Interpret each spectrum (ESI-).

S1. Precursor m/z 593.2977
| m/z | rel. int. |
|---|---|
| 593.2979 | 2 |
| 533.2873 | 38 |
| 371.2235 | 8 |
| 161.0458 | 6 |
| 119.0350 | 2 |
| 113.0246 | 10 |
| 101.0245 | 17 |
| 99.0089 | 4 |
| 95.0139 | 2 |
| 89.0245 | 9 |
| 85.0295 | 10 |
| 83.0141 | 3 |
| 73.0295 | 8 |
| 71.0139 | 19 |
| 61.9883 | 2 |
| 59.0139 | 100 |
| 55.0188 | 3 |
Small ions: 101.0245 C4H5O3-, 71.0139 C3H3O2-, 59.0139 C2H3O2-. CE 27.5.

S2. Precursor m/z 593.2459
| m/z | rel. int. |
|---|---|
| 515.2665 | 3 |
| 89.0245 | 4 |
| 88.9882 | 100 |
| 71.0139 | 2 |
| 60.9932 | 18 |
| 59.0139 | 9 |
Formula candidates: C27H37N4O11- (94% of fragment height). Small ions: 59.0139 C2H3O2-. CE 27.5.

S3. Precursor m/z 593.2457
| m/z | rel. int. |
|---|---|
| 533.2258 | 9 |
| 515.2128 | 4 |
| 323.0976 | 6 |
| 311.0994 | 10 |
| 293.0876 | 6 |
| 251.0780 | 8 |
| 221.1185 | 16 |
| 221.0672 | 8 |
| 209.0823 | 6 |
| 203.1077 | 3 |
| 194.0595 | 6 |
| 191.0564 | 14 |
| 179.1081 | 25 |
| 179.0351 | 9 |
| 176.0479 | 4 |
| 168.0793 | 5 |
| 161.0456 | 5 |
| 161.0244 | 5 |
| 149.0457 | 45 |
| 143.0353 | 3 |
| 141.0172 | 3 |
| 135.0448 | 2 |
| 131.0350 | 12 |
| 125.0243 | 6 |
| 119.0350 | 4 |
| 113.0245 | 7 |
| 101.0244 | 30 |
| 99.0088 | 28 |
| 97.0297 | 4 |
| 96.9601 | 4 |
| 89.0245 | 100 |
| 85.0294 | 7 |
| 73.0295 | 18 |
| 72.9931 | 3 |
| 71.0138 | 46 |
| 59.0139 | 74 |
Ion C26H41O15-, likely [M+CH3COO]- of C24H38O13; structure open. CE 27.5.

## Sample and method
Organism listed for the study: Crataegus pinnatifida
Instrument: Q Exactive
Data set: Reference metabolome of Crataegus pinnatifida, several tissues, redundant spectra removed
